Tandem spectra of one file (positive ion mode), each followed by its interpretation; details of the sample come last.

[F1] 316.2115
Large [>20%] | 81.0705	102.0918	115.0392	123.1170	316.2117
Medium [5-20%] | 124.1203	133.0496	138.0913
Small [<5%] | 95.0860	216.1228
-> C16H30NO5+; most likely C16H29NO5 as [M+H]+. No structure assigned. Confidence 0.86. tR 165 s.
Chance of each structure for C16H29NO5 [M+H]+: COC(=O)CCC(=O)OC1CC(C)(C)N(CCO)C(C)(C)C1 (in silico): 0.16; COC(=O)CCC(=O)OCCN1C(C)(C)CC(O)CC1(C)C: 0.06; something else: 0.78

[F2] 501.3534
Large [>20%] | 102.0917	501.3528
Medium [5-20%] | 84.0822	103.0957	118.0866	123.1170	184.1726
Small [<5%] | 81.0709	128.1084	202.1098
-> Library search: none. Candidate ion formulas, none certain: C26H49N2O7+, score 0.31. Low-mass fragments fit 118.0866 C5H12NO2+, 102.0917 C5H12NO+. tR 166 s.

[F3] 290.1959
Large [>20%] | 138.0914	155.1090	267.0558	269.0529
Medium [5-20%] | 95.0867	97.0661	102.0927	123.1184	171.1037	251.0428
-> Ion formula C14H28NO5+; adduct and structure open. This scan alone may not settle the call. tR 169 s.

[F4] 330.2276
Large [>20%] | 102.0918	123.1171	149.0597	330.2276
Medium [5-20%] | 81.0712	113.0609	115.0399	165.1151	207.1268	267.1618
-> Best ion formula, uncertain: C17H32NO5+. This scan alone may not settle the call. Confidence 0.87. tR 169 s.

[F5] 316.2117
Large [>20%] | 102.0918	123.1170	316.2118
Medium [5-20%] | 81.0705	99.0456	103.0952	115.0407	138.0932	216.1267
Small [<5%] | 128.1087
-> C16H30NO5+; most likely C16H29NO5 as [M+H]+. No structure assigned. This scan alone may not settle the call. Confidence 0.91. tR 171 s.
Chance of each structure for C16H29NO5 [M+H]+: COC(=O)CCC(=O)OCCN1C(C)(C)CC(O)CC1(C)C: 0.40; C=C(CC(=O)OC)OOCCN1C(C)(C)CC(O)CC1(C)C: 0.04; something else: 0.56

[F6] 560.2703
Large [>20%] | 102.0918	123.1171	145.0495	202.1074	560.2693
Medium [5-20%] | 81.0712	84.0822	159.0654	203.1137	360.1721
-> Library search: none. No confident formula. Low-mass fragments fit 102.0918 C5H12NO+. tR 172 s.

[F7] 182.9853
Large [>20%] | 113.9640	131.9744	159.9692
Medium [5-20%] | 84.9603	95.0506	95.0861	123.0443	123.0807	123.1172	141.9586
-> Reads as iron adduct ion (FeC5H7N2O2+). This scan alone may not settle the call. Confidence 0.92. tR 172 s.

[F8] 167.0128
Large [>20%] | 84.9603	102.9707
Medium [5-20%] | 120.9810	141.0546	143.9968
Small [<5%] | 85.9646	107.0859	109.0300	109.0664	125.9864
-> Reads as inorganic or metal-containing ion. Confidence 0.80. tR 174 s.

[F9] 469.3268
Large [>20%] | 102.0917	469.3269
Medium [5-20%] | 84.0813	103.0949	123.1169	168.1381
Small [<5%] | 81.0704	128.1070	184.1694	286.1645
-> Best ion formula, uncertain: C25H45N2O6+. Confidence 0.52. tR 176 s.

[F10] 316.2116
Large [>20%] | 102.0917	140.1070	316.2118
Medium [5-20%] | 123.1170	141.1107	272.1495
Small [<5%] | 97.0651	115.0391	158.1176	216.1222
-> Best ion formula, uncertain: C16H30NO5+. This scan alone may not settle the call. Confidence 0.83. tR 179 s.

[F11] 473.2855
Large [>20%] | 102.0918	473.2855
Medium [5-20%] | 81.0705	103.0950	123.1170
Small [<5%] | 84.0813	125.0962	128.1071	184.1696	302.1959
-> Best ion formula, uncertain: C23H41N2O8+. Confidence 0.64. tR 180 s.

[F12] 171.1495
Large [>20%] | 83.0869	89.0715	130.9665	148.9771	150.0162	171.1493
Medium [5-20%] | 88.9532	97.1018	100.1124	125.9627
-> C9H19N2O+; most likely C9H18N2O as [M+H]+. No structure assigned. tR 180 s.

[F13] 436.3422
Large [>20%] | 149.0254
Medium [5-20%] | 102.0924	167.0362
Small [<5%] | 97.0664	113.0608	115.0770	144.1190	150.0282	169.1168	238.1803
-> Ion formula C26H46NO4+; adduct and structure open. This scan alone may not settle the call. tR 182 s.

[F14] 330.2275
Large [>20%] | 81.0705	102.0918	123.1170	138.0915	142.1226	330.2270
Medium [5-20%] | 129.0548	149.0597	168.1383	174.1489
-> Best ion formula, uncertain: C17H32NO5+. This scan alone may not settle the call. Confidence 0.69. tR 183 s.

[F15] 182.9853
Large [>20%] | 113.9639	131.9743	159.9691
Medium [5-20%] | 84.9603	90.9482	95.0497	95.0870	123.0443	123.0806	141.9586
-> Reads as iron adduct ion (FeC5H7N2O2+). This scan alone may not settle the call. Confidence 0.92. tR 184 s.

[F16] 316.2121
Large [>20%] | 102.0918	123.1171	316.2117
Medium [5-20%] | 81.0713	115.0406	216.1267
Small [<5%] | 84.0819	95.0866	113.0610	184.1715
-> Ion formula C16H30NO5+; adduct and structure open. This scan alone may not settle the call. Confidence 0.92. tR 185 s.

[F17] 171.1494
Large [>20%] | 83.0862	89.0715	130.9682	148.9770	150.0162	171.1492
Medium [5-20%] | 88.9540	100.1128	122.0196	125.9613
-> C9H19N2O+; most likely C9H18N2O as [M+H]+. No structure assigned. tR 188 s.

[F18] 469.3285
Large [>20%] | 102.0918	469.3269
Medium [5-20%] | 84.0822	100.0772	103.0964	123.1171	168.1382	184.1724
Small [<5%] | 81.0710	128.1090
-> Best ion formula, uncertain: C25H45N2O6+. Confidence 0.52. tR 189 s.

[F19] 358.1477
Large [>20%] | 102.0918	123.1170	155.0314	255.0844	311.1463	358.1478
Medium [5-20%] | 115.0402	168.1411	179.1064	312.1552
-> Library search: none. Candidate ion formulas, none certain: C20H24NO3S+, score 0.52; C14H25NNaO8+, score 0.22. Top candidate: [M+H]+ of C20H23NO3S. Low-mass fragments fit 115.0402 C5H7O3+, 102.0918 C5H12NO+. tR 190 s.

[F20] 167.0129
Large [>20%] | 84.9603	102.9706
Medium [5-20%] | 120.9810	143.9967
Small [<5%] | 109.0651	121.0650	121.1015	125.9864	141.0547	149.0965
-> Reads as inorganic or metal-containing ion. Confidence 0.80. tR 192 s.

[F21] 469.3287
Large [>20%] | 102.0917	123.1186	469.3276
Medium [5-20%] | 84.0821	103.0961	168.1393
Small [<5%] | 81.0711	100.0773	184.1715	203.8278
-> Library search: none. No confident formula. Low-mass fragments fit 168.1393 C10H18NO+, 102.0917 C5H12NO+. tR 195 s.

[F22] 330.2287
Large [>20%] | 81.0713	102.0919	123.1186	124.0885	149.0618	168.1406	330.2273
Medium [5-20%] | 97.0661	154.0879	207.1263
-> Best ion formula, uncertain: C17H32NO5+. This scan alone may not settle the call. tR 195 s.

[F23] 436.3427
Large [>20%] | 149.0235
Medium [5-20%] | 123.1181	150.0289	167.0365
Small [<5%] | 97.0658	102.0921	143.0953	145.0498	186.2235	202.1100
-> C26H46NO4+; most likely C26H42O4 as [M+NH4]+. No structure assigned. Confidence 0.81. tR 195 s.
Chance of each structure for C26H42O4 [M+NH4]+: Dinonyl phthalate, CCCCCCCCCOC(=O)c1ccccc1C(=O)OCCCCCCCCC: 0.10; dinonan-2-yl benzene-1,3-dicarboxylate, CCCCCCCC(C)OC(=O)c1cccc(C(=O)OC(C)CCCCCCC)c1: 0.03; Di(2,6-dimethyl-4-heptyl) phthalate, CC(C)CC(CC(C)C)OC(=O)c1ccccc1C(=O)OC(CC(C)C)CC(C)C: 0.03; something else: 0.84

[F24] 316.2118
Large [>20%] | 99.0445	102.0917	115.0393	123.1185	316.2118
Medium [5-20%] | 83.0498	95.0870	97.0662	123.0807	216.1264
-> Best ion formula, uncertain: C16H30NO5+. Confidence 0.79. tR 198 s.

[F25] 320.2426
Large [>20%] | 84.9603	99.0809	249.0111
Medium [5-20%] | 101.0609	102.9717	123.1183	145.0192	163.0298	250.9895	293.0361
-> Best ion formula, uncertain: C16H34NO5+. This scan alone may not settle the call. Some main peaks are unassigned, so the spectrum may be mixed. tR 198 s.

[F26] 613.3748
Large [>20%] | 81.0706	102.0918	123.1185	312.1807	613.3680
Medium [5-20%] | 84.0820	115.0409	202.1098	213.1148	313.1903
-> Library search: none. No confident formula. Low-mass fragments fit 102.0918 C5H12NO+, 81.0706 C6H9+. tR 199 s.

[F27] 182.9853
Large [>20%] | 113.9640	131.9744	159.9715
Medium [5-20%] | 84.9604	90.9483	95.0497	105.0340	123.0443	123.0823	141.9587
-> Reads as inorganic or metal-containing ion. Confidence 0.80. tR 201 s.

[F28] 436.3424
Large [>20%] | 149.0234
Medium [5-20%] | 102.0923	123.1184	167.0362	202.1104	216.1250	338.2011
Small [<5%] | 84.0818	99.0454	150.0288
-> Ion formula C26H46NO4+; adduct and structure open. This scan alone may not settle the call. Confidence 0.92. tR 201 s.
Chance of each structure for C26H42O4 [M+NH4]+: Dinonyl phthalate, CCCCCCCCCOC(=O)c1ccccc1C(=O)OCCCCCCCCC: 0.20; 2-octadecoxycarbonylbenzoic acid, CCCCCCCCCCCCCCCCCCOC(=O)c1ccccc1C(=O)O: 0.07; 2-(16-methylheptadecan-7-yloxycarbonyl)benzoic acid, CCCCCCC(CCCCCCCCC(C)C)OC(=O)c1ccccc1C(=O)O: 0.05; Octyl decyl phthalate, CCCCCCCCCCOC(=O)c1ccccc1C(=O)OCCCCCCCC: 0.03; 2-(16-methylheptadecan-5-yloxycarbonyl)benzoic acid, CCCCC(CCCCCCCCCCC(C)C)OC(=O)c1ccccc1C(=O)O: 0.03; something else: 0.62

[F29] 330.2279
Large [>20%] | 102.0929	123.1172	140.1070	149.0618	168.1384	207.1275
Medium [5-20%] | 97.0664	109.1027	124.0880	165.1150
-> Ion formula C17H32NO5+; adduct and structure open. This scan alone may not settle the call. tR 201 s.

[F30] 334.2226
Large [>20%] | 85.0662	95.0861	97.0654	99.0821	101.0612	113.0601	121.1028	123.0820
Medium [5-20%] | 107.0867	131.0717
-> Best ion formula, uncertain: C16H32NO6+. This ion alone may not settle the call. Confidence 0.83. tR 203 s.

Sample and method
Listed for the study as a whole: Homo sapiens, environmental samples
MS platform: Orbitrap (Q-Exactive)
Study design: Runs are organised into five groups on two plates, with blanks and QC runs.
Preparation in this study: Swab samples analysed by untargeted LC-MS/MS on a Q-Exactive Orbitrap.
Run details: material: swab
